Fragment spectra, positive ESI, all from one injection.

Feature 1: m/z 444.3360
121.066 [6] [C8H9O+],
277.218 [14],
315.183 [100] [C16H27O6+ (piece *c1ccc(OCCOCCOCCOCCOCCO)cc1)],
316.183 [18],
427.312 [32],
428.315 [5]
ID: Likely CC(C)(C)CC(C)(C)c1ccc(OCCOCCOCCOCCOCCO)cc1 (C24H42O6, [M+NH4]+). Confidence 0.73. Retention time: 1441 s.
Ranked candidates for C24H42O6 [M+NH4]+: CC(C)(C)CC(C)(C)c1ccc(OCCOCCOCCOCCOCCO)cc1 (0.73); other (0.27)

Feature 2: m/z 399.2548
98.982 [17],
101.090 [10],
271.156 [6],
299.166 [100] [C12H28O6P+],
300.170 [19],
399.254 [22] [C18H40O7P+ precursor]
ID: [M+H]+ of C18H39O7P; best candidate, uncertain: Tri(butoxyethyl)phosphate, CCCCOCCOP(=O)(OCCOCCCC)OCCOCCCC. Likely class: Organic phosphoric acids and derivatives. A better scan would help confirm this. Confidence 0.53. Retention time: 1454 s.
Ranked candidates for C18H39O7P [M+H]+: Tri(butoxyethyl)phosphate, CCCCOCCOP(=O)(OCCOCCCC)OCCOCCCC (0.67); tris[1-(2-methylpropoxy)ethyl] phosphate, CC(C)COC(C)OP(=O)(OC(C)OCC(C)C)OC(C)OCC(C)C (0.03); other (0.30)

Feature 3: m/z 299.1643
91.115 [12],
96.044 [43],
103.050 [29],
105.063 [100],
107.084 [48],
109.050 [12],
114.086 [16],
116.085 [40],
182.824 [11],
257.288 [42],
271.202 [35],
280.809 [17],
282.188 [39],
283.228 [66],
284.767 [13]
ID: Ion formula probably C12H28O6P+. Possibly formed in the source. Much of the strong signal is not assigned to this ion. Retention time: 1457 s.

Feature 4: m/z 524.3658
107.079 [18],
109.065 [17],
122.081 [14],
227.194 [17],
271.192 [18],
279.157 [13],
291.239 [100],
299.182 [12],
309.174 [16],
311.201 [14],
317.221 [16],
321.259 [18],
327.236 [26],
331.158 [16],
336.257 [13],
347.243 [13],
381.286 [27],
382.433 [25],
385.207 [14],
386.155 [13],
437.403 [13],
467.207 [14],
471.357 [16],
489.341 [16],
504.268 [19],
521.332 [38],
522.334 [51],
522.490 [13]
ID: Fragments with one fitting formula: 122.081 C4H12NO3+. Retention time: 1481 s.

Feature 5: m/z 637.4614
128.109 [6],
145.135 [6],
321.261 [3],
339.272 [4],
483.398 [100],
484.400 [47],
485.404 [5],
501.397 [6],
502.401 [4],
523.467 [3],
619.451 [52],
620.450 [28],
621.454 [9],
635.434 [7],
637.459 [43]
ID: Precursor loses H2O to 619.451. Candidate ion formulas, none certain: C39H61N2O5+ 0.63. Top candidate: [M+H]+ of C39H60N2O5. Under C39H61N2O5+: peaks explained: 619.451 C39H59N2O4+, 501.397 C32H53O4+, 339.272 C24H35O+, 145.135 C7H17N2O+, 128.109 C7H14NO+. Retention time: 1490 s.

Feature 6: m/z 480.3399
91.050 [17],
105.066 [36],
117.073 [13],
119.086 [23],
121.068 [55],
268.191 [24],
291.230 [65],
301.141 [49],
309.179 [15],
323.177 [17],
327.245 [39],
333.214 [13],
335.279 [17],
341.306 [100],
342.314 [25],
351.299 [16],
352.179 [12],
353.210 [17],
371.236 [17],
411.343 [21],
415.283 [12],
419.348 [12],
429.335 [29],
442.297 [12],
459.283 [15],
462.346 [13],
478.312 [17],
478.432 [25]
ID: Precursor loses C5H7NO3 to 351.299. Retention time: 1493 s.

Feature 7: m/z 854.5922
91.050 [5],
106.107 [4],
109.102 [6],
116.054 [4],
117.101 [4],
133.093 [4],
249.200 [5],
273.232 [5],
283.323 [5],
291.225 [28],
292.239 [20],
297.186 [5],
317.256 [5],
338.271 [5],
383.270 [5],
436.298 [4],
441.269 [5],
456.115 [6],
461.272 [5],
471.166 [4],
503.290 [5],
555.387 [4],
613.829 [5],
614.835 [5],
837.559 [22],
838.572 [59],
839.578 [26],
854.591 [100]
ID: Precursor loses NH3 to 837.559. Fragments with one fitting formula: 117.101 C5H13N2O+. Retention time: 1504 s.

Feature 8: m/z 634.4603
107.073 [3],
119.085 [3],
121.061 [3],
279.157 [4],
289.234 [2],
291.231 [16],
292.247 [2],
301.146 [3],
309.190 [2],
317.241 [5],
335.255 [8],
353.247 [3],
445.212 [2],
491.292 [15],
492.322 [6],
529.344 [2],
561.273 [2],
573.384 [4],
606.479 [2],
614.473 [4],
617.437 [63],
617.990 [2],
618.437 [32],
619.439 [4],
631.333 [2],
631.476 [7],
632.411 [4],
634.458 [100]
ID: Precursor loses NH3 to 617.437. Candidate ion formulas, none certain: C39H60N3O4+ 0.22. Retention time: 1505 s.

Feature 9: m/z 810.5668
107.077 [3],
121.078 [2],
133.071 [1],
291.230 [6] [C19H31O2+],
292.239 [6],
299.176 [1] [C23H23+],
310.195 [1],
317.237 [3],
318.251 [1],
333.256 [2] [C25H33+],
335.272 [3] [C25H35+],
349.257 [2] [C18H37O6+],
353.224 [3] [C27H29+],
371.211 [1],
397.229 [2],
398.240 [2] [C17H36NO9+],
423.301 [1] [C32H39+],
455.253 [1] [C20H39O11+],
467.358 [1] [C24H51O8+],
573.394 [2] [C31H57O9+],
717.102 [1],
765.945 [1],
793.539 [17] [C41H77O14+ (NH3 lost)],
794.534 [24] [C40H76NO14+ (CH4 lost)],
795.526 [6],
796.559 [2],
807.144 [1],
810.568 [100]
ID: Ion formula probably C41H80NO14+. A better scan would help confirm this. Confidence 0.79. Retention time: 1507 s.

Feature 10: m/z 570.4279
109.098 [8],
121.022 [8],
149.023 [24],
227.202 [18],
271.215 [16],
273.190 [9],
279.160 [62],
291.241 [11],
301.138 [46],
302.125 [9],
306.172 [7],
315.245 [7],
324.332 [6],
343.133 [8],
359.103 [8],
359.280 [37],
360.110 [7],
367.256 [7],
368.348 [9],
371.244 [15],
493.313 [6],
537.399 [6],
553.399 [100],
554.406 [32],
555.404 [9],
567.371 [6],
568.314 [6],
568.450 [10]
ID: Precursor loses NH3 to 553.399. Retention time: 1509 s.

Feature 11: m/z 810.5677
121.065 [2] [C8H9O+],
133.083 [3],
291.229 [7] [C19H31O2+],
292.241 [3],
318.251 [1],
335.249 [2],
336.267 [2] [C24H34N+],
353.218 [1] [C16H33O8+],
398.248 [1],
424.314 [1],
485.313 [1],
486.341 [1],
529.388 [1],
644.455 [1],
667.398 [2] [C32H59O14+],
749.492 [1],
750.532 [1],
793.532 [14] [C41H77O14+ (NH3 lost)],
794.540 [27],
795.543 [8],
796.534 [2] [C40H78NO14+ (CH2 lost)],
810.565 [100] [C41H80NO14+ precursor]
ID: [M+NH4]+ of C41H76O14; a weak lead is CCCCCCCCCc1ccc(OCCOCCOCCOCCOCCOCCOCCOCCOCCOCCOCCOCCOCCO)cc1 or something close to it. Confidence 0.52. Retention time: 1510 s.
Ranked candidates for C41H76O14 [M+NH4]+: CCCCCCCCCc1ccc(OCCOCCOCCOCCOCCOCCOCCOCCOCCOCCOCCOCCOCCO)cc1 (0.42); CCC(C)CCC(CC)c1ccc(OCCOCCOCCOCCOCCOCCOCCOCCOCCOCCOCCOCCOCCO)cc1 (0.04); other (0.54)

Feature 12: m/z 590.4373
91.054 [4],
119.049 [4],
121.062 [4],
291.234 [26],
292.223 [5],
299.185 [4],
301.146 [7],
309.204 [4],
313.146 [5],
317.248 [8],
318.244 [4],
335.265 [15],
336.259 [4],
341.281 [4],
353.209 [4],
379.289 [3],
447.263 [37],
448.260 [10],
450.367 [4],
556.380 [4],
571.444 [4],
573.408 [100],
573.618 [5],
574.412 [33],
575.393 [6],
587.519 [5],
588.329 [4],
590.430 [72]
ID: Precursor loses NH3 to 573.408. Candidate ion formulas, none certain: C30H60N3O8+ 0.38; C37H56N3O3+ 0.18. Retention time: 1511 s.

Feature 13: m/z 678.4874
91.052 [2],
121.070 [2],
273.218 [3],
291.235 [8] [C19H31O2+],
292.230 [4] [C18H30NO2+],
297.158 [2],
309.184 [3] [C21H25O2+],
317.248 [2],
335.260 [5] [C21H35O3+],
336.278 [2],
353.222 [2],
439.193 [3],
535.317 [7] [C26H47O11+],
536.316 [4],
537.489 [16] [C34H65O4+],
538.510 [4],
607.406 [2],
617.448 [3],
661.462 [50],
662.466 [18],
663.460 [7],
676.430 [2],
678.483 [100] [C35H68NO11+ precursor]
ID: Ion formula probably C35H68NO11+. A better scan would help confirm this. Confidence 0.61. Retention time: 1514 s.
Ranked candidates for C35H64O11 [M+NH4]+: CCCCCCCCCc1ccc(OCCOCCOCCOCCOCCOCCOCCOCCOCCOCCO)cc1 (0.27); other (0.73)

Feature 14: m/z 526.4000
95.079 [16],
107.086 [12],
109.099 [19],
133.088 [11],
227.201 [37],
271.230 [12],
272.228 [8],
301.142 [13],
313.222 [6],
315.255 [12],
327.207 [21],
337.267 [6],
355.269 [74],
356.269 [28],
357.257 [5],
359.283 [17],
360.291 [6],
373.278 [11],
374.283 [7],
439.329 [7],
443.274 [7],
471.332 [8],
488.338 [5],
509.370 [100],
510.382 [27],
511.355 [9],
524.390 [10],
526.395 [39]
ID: Precursor loses NH3 to 509.370. Fragments with one fitting formula: 107.086 C8H11+. Candidate ion formulas, none certain: C30H53N3NaO3+ 0.25. Retention time: 1517 s.

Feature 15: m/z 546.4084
105.079 [5],
107.085 [6] [C8H11+],
271.214 [4],
291.232 [31] [C19H31O2+],
292.230 [7] [C18H30NO2+],
293.220 [3],
301.138 [7],
315.173 [10],
335.257 [11],
336.260 [3],
359.210 [5] [C18H31O7+],
385.243 [3],
403.235 [69] [C20H35O8+],
404.243 [10],
411.309 [4] [C24H43O5+],
412.282 [3],
485.367 [5],
487.494 [4],
509.320 [4],
526.416 [3],
527.384 [3],
529.379 [100] [C29H53O8+ (NH3 lost)],
530.388 [27],
531.383 [7],
544.300 [6],
544.504 [3],
546.403 [21] [C29H56NO8+ precursor]
ID: Ion formula probably C29H56NO8+. A better scan would help confirm this. Confidence 0.75. Retention time: 1517 s.

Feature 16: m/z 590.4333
121.063 [7],
282.223 [17] [C20H28N+],
283.216 [5],
291.231 [33] [C19H31O2+],
292.237 [11],
315.196 [3],
335.265 [12],
336.262 [4],
341.260 [26],
342.263 [12],
359.216 [6],
447.263 [49] [C22H39O9+],
448.267 [10],
485.360 [3],
529.393 [6],
573.405 [100] [C31H57O9+ (NH3 lost)],
574.407 [42],
575.415 [9],
588.524 [8],
590.433 [69] [C31H60NO9+ precursor]
ID: Ion formula probably C31H60NO9+. Confidence 0.57. Retention time: 1529 s.

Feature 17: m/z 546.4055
121.063 [8],
133.088 [5],
291.233 [35] [C19H31O2+],
292.236 [9],
315.177 [7] [C16H27O6+],
316.177 [3],
335.260 [20],
336.268 [3],
359.205 [11] [C18H31O7+],
384.309 [4],
403.238 [85] [C20H35O8+],
404.236 [22],
485.349 [3],
510.383 [5] [C29H52NO6+ (2 H2O lost)],
528.406 [7],
529.382 [100],
530.385 [25],
531.371 [4],
546.406 [27] [C29H56NO8+ precursor]
ID: Ion C29H56NO8+, likely [M+NH4]+ of C29H52O8; structure open. Confidence 0.88. Retention time: 1535 s.
Ranked candidates for C29H52O8 [M+NH4]+: CCCCCCC(C)(C)c1ccc(OCCOCCOCCOCCOCCOCCOCCO)cc1 (0.08); CCCCCCCCCc1ccc(OCCOCCOCCOCCOCCOCCOCCO)cc1 (0.05); other (0.87)

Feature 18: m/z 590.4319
121.067 [5] [C8H9O+],
133.089 [5],
273.220 [4],
291.234 [35] [C19H31O2+],
292.233 [8],
309.195 [3],
315.180 [3],
317.248 [4] [C21H33O2+],
335.258 [16],
336.262 [3],
359.212 [4],
403.240 [3],
447.263 [39] [C22H39O9+],
448.268 [10],
529.383 [4],
573.406 [100] [C31H57O9+ (NH3 lost)],
574.410 [37],
575.411 [8],
590.433 [61] [C31H60NO9+ precursor]
ID: Ion formula probably C31H60NO9+. Confidence 0.57. Retention time: 1543 s.
Ranked candidates for C31H56O9 [M+NH4]+: CCCCCCCCCc1ccc(OCCOCCOCCOCCOCCOCCOCCOCCO)cc1 (0.13); CCCCCCC(C)(C)c1ccc(OCCOCCOCCOCCOCCOCCOCCOCCO)cc1 (0.07); other (0.80)

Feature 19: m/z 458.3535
271.153 [5] [C14H23O5+],
291.236 [15],
292.239 [4],
315.181 [100] [C16H27O6+],
316.186 [12],
317.192 [4],
441.320 [19] [C25H45O6+ (NH3 lost)],
442.324 [5]
ID: [M+NH4]+ of C25H44O6; a weak lead is CCCCCCC(C)(C)c1ccc(OCCOCCOCCOCCOCCO)cc1 or something close to it. Likely class: Benzene and substituted derivatives. Confidence 0.51. Retention time: 1544 s.
Ranked candidates for C25H44O6 [M+NH4]+: CCCCCCC(C)(C)c1ccc(OCCOCCOCCOCCOCCO)cc1 (0.42); CCCCCCCCCc1ccc(OCCOCCOCCOCCOCCO)cc1 (0.06); CCCCCC(C)(CC)c1ccc(OCCOCCOCCOCCOCCO)cc1 (0.04); other (0.48)

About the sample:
Species: Micromonospora craterilacus
Mass spectrometer: micrOTOF-Q II
Preparation in this study: Cultivation in A1 liquid medium, ethyl acetate extraction, LC-MS on micrOTOF-Q II.
Extract: ethyl acetate
Material: culture extract
Medium: A1 liquid medium
Project: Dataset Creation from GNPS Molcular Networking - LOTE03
